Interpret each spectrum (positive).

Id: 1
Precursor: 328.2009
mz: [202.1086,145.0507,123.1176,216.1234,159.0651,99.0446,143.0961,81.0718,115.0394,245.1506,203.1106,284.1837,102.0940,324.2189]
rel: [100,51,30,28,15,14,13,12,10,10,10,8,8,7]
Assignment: Not annotated. Retention time: 3.2 min.

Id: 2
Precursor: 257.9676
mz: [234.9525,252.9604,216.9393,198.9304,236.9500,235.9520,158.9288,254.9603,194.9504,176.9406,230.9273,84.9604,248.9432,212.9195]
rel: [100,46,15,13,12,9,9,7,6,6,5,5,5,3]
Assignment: Reads as inorganic or metal-containing ion. Estimated probability 0.80. Retention time: 3.4 min.

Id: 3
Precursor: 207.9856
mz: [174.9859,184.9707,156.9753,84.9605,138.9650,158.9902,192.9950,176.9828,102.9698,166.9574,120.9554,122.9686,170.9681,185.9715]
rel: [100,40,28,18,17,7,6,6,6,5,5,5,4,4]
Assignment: Reads as inorganic or metal-containing ion. Estimated probability 0.80. Retention time: 3.5 min.

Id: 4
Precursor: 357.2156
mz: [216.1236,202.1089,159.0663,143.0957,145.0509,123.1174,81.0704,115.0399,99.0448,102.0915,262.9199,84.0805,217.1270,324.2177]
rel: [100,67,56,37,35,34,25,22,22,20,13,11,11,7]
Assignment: Reads as magnesium adduct ion (MgC17H34N2O2Cl+). Estimated probability 0.51. Retention time: 3.4 min.

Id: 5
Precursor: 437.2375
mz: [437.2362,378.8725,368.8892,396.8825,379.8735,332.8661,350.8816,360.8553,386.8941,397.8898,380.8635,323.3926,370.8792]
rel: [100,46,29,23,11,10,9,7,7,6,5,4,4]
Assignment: Tentative composition C18H38NaO10+. This ion alone may not settle the call. Some main peaks are unassigned, so the spectrum may be mixed. Retention time: 3.0 min.

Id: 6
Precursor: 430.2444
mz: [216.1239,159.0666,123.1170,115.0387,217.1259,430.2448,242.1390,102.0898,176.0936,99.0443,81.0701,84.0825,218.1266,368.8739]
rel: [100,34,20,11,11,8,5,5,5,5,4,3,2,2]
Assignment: [M+H]+ of C21H35NO8, probably COC(=O)CCC(=O)OCCN1C(C)(C)CC(OC(=O)CCC(=O)OC)CC1(C)C. Estimated probability 0.78. Retention time: 3.4 min.
Fragment ions: 99.0443 C5H7O2+; 115.0387 C5H7O3+; 123.1170 C9H15+; 159.0666 C7H11O4+; 176.0936 C7H14NO4+; 216.1239 C10H18NO4+; 242.1390 C12H20NO4+; 430.2448 C21H36NO8+ precursor
Ranked candidates for C21H35NO8 [M+H]+: COC(=O)CCC(=O)OCCN1C(C)(C)CC(OC(=O)CCC(=O)OC)CC1(C)C: 78%; something else: 22%

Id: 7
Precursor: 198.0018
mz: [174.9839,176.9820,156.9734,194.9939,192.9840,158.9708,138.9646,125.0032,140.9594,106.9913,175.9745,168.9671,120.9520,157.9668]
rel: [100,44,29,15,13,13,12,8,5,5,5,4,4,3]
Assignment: Reads as inorganic or metal-containing ion. Estimated probability 0.80. Retention time: 3.0 min.

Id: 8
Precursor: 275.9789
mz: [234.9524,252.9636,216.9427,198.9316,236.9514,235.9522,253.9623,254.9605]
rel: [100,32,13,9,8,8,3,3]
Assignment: Reads as inorganic or metal-containing ion. Estimated probability 0.80. Retention time: 3.4 min.

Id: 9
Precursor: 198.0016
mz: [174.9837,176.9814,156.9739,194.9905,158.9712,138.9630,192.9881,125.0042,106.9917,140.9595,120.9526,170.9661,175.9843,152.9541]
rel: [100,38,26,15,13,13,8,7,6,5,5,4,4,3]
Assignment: Reads as inorganic or metal-containing ion. Estimated probability 0.80. Retention time: 3.6 min.

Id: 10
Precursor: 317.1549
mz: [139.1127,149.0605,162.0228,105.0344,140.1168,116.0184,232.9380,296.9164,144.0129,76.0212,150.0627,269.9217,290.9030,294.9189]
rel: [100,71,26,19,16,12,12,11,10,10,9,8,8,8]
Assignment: Ion C14H25N2O4S+, likely [M+H]+ of C14H24N2O4S; structure open. Likely class: Carboxylic acids and derivatives. Estimated probability 0.77. Retention time: 3.1 min.
Fragment ions: 76.0212 C2H6NS+; 105.0344 C7H5O+; 139.1127 C9H15O+; 144.0129 C5H6NO2S+; 149.0605 C9H9O2+; 162.0228 C5H8NO3S+

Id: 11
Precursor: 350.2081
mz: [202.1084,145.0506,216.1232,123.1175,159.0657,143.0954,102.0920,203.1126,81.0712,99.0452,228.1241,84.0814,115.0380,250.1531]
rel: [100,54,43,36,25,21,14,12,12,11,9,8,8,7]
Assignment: Ion C18H28N3O4+, likely [M+H]+ of C18H27N3O4; structure open. A better scan would help confirm this. Estimated probability 0.74. Retention time: 3.2 min.
Fragment ions: 81.0712 C6H9+; 84.0814 C5H10N+; 99.0452 C5H7O2+; 102.0920 C5H12NO+; 123.1175 C9H15+; 145.0506 C6H9O4+; 159.0657 C7H11O4+; 202.1084 C9H16NO4+; 216.1232 C10H18NO4+; 228.1241 C11H18NO4+
Ranked candidates for C18H27N3O4 [M+H]+: Leu-Ala-Phe, CC(C)CC(N)C(=O)NC(C)C(=O)NC(Cc1ccccc1)C(=O)O: 6%; Phe-Ala-Ile, CCC(C)C(NC(=O)C(C)NC(=O)C(N)Cc1ccccc1)C(=O)O: 6%; Phe-Ile-Ala, CCC(C)C(NC(=O)C(N)Cc1ccccc1)C(=O)NC(C)C(=O)O: 4%; Ala-Phe-Leu, CC(C)CC(NC(=O)C(Cc1ccccc1)NC(=O)C(C)N)C(=O)O: 4%; Phe-Leu-Ala, CC(C)CC(NC(=O)C(N)Cc1ccccc1)C(=O)NC(C)C(=O)O: 4%; something else: 76%

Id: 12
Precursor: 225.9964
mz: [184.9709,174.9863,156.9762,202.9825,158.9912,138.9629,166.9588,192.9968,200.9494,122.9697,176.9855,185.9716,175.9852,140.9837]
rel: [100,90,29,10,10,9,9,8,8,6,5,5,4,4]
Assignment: Reads as inorganic or metal-containing ion. Estimated probability 0.80. Retention time: 3.4 min.

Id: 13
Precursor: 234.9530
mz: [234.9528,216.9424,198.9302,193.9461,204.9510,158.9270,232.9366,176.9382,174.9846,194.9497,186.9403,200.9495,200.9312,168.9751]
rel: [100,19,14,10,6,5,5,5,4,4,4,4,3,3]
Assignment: Reads as inorganic or metal-containing ion. Estimated probability 0.80. Retention time: 3.2 min.

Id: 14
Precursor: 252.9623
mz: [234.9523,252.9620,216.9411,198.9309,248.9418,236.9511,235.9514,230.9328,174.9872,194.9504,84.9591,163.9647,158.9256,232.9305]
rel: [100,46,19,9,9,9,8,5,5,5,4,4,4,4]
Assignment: Reads as inorganic or metal-containing ion. Estimated probability 0.80. Retention time: 3.3 min.

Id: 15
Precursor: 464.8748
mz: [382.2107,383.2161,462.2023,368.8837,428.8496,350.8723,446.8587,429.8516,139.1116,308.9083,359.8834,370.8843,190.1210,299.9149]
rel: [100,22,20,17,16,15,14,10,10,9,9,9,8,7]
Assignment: Reads as inorganic or metal-containing ion. A better scan would help confirm this. Estimated probability 0.78. Retention time: 3.3 min.

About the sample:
Source: Mus musculus
Acquired on: impact
Preparation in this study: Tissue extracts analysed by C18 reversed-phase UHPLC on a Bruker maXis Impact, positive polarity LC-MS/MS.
Sample: method: C18 RP-UHPLC positive maXis Impact; material: cervix; treatment: Trichomonas colonization
